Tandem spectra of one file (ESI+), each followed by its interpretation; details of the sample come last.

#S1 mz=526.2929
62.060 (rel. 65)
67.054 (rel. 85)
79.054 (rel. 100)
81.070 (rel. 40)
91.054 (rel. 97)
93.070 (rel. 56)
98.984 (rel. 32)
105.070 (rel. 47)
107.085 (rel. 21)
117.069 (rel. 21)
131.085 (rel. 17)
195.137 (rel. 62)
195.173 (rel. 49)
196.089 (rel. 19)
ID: A weak lead: LPE 22:6, C27H44NO7P, [M+H]+. Estimated probability 0.59.
Peaks:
- 62.060: C2H8NO+
- 67.054: C5H7+
- 79.054: C6H7+
- 81.070: C6H9+
- 91.054: C7H7+
- 93.070: C7H9+
- 98.984: H4O4P+
- 105.070: C8H9+
- 107.085: C8H11+
- 117.069: C9H9+
- 131.085: C10H11+
- 195.137: C12H19O2+
- 195.173: C13H23O+

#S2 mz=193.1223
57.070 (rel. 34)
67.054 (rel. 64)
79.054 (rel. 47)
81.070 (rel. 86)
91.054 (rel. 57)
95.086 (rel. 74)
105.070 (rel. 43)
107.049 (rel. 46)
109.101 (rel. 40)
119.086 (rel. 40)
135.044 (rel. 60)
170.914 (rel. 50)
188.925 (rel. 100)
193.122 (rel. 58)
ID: The ion is C12H17O2+. Estimated probability 0.99.
Peaks:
- 57.070: C4H9+
- 67.054: C5H7+
- 79.054: C6H7+
- 81.070: C6H9+
- 91.054: C7H7+
- 95.086: C7H11+
- 105.070: C8H9+
- 107.049: C7H7O+
- 109.101: C8H13+
- 119.086: C9H11+
- 135.044: C8H7O2+
- 193.122: C12H17O2+ precursor

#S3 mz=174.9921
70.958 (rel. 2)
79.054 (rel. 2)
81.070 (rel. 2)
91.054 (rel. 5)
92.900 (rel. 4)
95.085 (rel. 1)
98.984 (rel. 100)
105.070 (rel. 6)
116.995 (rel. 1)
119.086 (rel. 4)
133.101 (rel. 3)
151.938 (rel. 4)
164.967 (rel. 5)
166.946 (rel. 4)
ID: Reads as inorganic or metal-containing ion. Estimated probability 0.80.

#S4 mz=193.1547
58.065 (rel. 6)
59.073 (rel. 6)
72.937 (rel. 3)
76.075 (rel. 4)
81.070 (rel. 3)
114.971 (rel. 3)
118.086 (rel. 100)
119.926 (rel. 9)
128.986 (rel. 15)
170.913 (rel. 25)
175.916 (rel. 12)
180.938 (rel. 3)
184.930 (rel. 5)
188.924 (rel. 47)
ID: Low-mass fragments fit 118.086 C5H12NO2+, 58.065 C3H8N+. No confident formula. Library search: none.

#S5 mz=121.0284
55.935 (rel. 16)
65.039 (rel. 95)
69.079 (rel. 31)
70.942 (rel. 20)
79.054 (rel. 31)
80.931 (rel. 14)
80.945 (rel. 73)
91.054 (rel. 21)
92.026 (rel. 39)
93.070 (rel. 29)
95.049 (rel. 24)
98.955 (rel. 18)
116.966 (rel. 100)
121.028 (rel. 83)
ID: Ion formula probably C7H5O2+. The call may need more than this one scan. Some main peaks are unassigned, so the spectrum may be mixed.

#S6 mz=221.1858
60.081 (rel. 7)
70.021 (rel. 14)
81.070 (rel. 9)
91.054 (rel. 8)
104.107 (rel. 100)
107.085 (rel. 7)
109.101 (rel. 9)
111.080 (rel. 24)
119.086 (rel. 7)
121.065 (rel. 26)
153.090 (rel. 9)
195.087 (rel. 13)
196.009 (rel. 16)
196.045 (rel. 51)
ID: Low-mass fragments fit 104.107 C5H14NO+, 60.081 C3H10N+. No confident formula. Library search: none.

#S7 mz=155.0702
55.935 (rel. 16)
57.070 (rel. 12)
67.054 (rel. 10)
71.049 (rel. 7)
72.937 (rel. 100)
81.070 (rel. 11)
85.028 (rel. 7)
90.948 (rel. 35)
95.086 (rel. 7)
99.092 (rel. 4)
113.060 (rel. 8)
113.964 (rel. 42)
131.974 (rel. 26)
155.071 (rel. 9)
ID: Ion formula probably C8H11O3+. The call may need more than this one scan. Some main peaks are unassigned, so the spectrum may be mixed.

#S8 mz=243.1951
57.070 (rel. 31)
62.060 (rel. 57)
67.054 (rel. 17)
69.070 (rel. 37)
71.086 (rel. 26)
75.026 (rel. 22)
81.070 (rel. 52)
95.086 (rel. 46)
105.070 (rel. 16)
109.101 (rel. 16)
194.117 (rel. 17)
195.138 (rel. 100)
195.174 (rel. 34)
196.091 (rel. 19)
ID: Ion formula probably C14H27O3+. Estimated probability 0.89.
Peaks:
- 57.070: C4H9+
- 67.054: C5H7+
- 69.070: C5H9+
- 71.086: C5H11+
- 81.070: C6H9+
- 95.086: C7H11+
- 105.070: C8H9+
- 109.101: C8H13+
- 195.138: C12H19O2+
- 195.174: C13H23O+

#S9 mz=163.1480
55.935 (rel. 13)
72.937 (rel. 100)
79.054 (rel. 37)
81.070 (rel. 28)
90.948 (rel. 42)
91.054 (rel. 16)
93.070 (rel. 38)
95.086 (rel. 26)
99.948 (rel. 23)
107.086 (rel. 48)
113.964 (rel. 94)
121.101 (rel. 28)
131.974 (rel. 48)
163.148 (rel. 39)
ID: Ion formula probably C12H19+. The call may need more than this one scan. Some main peaks are unassigned, so the spectrum may be mixed.

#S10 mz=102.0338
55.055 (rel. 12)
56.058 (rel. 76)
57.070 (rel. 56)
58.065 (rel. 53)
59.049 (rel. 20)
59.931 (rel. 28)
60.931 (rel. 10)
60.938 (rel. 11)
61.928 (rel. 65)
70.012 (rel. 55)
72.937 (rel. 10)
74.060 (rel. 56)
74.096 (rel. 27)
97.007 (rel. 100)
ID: No confident formula. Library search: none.

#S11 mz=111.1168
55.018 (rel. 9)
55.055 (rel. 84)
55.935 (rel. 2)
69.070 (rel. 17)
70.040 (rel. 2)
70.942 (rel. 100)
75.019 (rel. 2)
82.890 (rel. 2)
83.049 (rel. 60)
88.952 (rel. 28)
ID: Ion formula probably C8H15+. The call may need more than this one scan. Some main peaks are unassigned, so the spectrum may be mixed.

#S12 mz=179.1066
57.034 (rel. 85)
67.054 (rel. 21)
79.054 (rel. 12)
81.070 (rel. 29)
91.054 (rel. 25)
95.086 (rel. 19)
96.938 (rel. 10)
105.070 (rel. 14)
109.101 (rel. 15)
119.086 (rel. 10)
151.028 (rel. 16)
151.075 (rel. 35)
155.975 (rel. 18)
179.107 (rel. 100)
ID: Likely formula C11H14O2 ([M+H]+, ion C11H15O2+). Estimated probability 0.89.
Peaks:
- 57.034: C3H5O+
- 67.054: C5H7+
- 79.054: C6H7+
- 81.070: C6H9+
- 91.054: C7H7+
- 95.086: C7H11+
- 105.070: C8H9+
- 109.101: C8H13+
- 119.086: C9H11+
- 151.075: C9H11O2+
- 179.107: C11H15O2+ precursor

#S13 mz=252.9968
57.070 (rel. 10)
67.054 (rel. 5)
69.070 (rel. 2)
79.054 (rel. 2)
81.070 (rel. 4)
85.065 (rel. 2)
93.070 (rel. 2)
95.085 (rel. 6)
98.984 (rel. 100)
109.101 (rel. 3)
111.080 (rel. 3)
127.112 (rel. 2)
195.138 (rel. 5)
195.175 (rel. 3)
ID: No confident formula. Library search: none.

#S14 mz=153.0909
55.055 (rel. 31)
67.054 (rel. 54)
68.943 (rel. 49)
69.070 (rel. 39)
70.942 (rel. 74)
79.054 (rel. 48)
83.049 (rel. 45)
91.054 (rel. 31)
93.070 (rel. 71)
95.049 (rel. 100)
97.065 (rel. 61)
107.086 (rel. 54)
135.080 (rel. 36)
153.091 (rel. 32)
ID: Likely formula C9H12O2 ([M+H]+, ion C9H13O2+). Estimated probability 0.76.
Possible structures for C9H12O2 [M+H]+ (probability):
- 0.38 2-Propenyl 2,4-hexadienoate, C=CCOC(=O)C=CC=CC
- 0.03 prop-2-enyl 2-methylpenta-2,4-dienoate, C=CC=C(C)C(=O)OCC=C
- 0.59 not listed
Peaks:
- 55.055: C4H7+
- 67.054: C5H7+
- 69.070: C5H9+
- 79.054: C6H7+
- 83.049: C5H7O+
- 91.054: C7H7+
- 93.070: C7H9+
- 95.049: C6H7O+
- 97.065: C6H9O+
- 107.086: C8H11+
- 135.080: C9H11O+
- 153.091: C9H13O2+ precursor

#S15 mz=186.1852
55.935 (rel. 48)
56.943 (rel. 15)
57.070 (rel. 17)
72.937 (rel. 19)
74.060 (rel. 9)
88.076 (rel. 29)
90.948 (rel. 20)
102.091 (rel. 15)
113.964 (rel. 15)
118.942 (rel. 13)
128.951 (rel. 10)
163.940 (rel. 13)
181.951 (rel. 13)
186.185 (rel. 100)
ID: The ion is C11H24NO+.

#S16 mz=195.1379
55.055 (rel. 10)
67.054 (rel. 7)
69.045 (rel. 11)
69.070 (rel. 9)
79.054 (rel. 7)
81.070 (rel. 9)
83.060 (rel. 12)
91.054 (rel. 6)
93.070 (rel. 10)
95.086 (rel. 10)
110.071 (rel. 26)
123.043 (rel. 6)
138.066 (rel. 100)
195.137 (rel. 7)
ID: The ion is C12H19O2+.

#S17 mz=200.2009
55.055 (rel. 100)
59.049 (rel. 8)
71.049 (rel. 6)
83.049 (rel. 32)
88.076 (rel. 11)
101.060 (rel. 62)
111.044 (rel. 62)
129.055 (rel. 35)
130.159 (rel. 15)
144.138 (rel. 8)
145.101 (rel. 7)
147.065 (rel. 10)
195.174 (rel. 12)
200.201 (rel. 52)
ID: Likely formula C12H25NO ([M+H]+, ion C12H26NO+).

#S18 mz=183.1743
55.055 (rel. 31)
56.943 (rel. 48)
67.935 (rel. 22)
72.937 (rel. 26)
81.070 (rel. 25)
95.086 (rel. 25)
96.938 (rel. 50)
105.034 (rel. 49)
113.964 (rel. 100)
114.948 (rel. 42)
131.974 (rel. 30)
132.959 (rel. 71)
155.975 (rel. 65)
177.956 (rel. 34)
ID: Likely formula C12H22O ([M+H]+, ion C12H23O+). Some main peaks are unassigned, so the spectrum may be mixed.

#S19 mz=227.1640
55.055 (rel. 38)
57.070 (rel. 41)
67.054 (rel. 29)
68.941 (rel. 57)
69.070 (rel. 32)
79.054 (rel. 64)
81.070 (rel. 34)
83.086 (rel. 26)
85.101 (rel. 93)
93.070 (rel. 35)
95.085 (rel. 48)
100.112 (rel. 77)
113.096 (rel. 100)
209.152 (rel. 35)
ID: Likely formula C13H22O3 ([M+H]+, ion C13H23O3+). Estimated probability 0.80.
Peaks:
- 55.055: C4H7+
- 57.070: C4H9+
- 67.054: C5H7+
- 69.070: C5H9+
- 79.054: C6H7+
- 81.070: C6H9+
- 83.086: C6H11+
- 85.101: C6H13+
- 93.070: C7H9+
- 95.085: C7H11+
- 113.096: C7H13O+

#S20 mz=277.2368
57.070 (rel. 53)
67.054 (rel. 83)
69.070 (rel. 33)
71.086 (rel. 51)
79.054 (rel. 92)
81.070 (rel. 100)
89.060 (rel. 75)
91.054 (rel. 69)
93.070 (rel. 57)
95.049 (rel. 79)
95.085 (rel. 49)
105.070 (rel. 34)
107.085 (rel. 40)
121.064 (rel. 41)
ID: Ion formula probably C15H33O4+. Estimated probability 0.53.
Peaks:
- 57.070: C4H9+
- 67.054: C5H7+
- 69.070: C5H9+
- 71.086: C5H11+
- 79.054: C6H7+
- 81.070: C6H9+
- 91.054: C7H7+
- 93.070: C7H9+
- 95.049: C6H7O+
- 95.085: C7H11+
- 105.070: C8H9+
- 107.085: C8H11+

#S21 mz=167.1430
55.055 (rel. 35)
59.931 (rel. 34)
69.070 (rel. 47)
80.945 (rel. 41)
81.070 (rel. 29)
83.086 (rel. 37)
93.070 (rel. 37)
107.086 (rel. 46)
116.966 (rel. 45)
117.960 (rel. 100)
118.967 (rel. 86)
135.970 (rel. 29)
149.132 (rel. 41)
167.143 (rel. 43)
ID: The ion is C11H19O+. Estimated probability 1.00.
Peaks:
- 55.055: C4H7+
- 69.070: C5H9+
- 81.070: C6H9+
- 83.086: C6H11+
- 93.070: C7H9+
- 107.086: C8H11+
- 149.132: C11H17+
- 167.143: C11H19O+ precursor

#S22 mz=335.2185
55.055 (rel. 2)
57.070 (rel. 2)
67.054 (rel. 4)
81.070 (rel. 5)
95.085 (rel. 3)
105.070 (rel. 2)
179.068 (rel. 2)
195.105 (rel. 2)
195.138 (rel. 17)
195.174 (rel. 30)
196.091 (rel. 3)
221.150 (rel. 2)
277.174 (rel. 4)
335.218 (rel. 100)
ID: Low-mass fragments fit 105.070 C8H9+, 95.085 C7H11+, 81.070 C6H9+, 67.054 C5H7+, 57.070 C4H9+, 55.055 C4H7+. Tentative formulas, best first: C15H31N2O6+ 0.08. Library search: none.

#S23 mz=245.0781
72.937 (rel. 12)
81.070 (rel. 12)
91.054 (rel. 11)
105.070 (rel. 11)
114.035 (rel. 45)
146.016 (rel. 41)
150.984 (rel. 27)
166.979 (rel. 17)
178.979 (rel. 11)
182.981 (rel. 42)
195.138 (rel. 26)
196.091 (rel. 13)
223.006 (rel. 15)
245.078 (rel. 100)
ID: Low-mass fragments fit 105.070 C8H9+, 91.054 C7H7+, 81.070 C6H9+. No confident formula. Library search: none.

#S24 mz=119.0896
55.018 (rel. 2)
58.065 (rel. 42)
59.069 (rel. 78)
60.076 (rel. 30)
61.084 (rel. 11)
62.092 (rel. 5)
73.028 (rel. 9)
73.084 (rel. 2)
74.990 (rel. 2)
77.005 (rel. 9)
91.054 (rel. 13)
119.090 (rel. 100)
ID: Losses from the precursor: C2H4O2 to 59.069. No confident formula. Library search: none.

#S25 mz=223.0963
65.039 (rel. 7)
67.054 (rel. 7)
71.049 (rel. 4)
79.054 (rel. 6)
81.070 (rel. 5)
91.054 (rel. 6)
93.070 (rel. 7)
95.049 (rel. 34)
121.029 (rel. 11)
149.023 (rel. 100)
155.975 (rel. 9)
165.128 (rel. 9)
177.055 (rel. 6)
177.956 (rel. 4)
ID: Likely Diethyl phthalate, CCOC(=O)c1ccccc1C(=O)OCC (C12H14O4, [M+H]+). Estimated probability 0.82.
Possible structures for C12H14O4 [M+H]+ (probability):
- 0.82 Diethyl phthalate, CCOC(=O)c1ccccc1C(=O)OCC
- 0.05 3,3-diethoxy-2-benzofuran-1-one, CCOC1(OCC)OC(=O)c2ccccc21
- 0.05 2,2-diethoxy-1-benzofuran-3-one, CCOC1(OCC)Oc2ccccc2C1=O
- 0.03 Monobutyl phthalate, CCCCOC(=O)c1ccccc1C(=O)O
- 0.05 not listed
Peaks:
- 65.039: C5H5+
- 67.054: C5H7+
- 71.049: C4H7O+
- 79.054: C6H7+
- 81.070: C6H9+
- 91.054: C7H7+
- 93.070: C7H9+
- 95.049: C6H7O+
- 121.029: C7H5O2+
- 149.023: C8H5O3+
- 177.055: C10H9O3+

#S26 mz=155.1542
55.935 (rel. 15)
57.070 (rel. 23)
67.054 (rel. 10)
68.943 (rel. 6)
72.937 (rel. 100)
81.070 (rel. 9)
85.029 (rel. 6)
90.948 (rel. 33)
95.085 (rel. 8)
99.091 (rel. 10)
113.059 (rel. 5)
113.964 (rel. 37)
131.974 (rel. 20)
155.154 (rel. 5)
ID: Losses from the precursor: C4H8 to 99.091. Low-mass fragments fit 99.091 C5H11N2+, 95.085 C7H11+, 81.070 C6H9+, 67.054 C5H7+, 57.070 C4H9+. No confident formula. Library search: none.

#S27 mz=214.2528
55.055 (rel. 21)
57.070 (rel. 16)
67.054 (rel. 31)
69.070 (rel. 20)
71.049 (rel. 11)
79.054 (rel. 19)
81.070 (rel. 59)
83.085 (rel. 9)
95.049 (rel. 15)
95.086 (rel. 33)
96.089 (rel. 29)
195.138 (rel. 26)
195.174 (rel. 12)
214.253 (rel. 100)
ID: Likely formula C14H28 ([M+NH4]+, ion C14H32N+).

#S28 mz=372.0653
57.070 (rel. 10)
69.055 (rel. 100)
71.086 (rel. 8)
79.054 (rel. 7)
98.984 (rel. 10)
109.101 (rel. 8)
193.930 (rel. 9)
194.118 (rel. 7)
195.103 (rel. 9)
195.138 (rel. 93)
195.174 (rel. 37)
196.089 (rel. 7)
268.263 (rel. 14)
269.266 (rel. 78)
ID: Low-mass fragments fit 109.101 C8H13+, 79.054 C6H7+, 71.086 C5H11+, 57.070 C4H9+. No confident formula. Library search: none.

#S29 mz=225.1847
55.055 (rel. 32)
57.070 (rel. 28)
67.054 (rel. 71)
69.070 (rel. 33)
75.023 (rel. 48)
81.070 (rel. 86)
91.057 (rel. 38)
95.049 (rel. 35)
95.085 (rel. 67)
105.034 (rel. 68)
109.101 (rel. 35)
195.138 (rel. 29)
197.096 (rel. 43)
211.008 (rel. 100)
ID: Ion formula probably C14H25O2+. Estimated probability 0.62.
Peaks:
- 55.055: C4H7+
- 57.070: C4H9+
- 67.054: C5H7+
- 69.070: C5H9+
- 81.070: C6H9+
- 95.049: C6H7O+
- 95.085: C7H11+
- 109.101: C8H13+
- 195.138: C12H19O2+
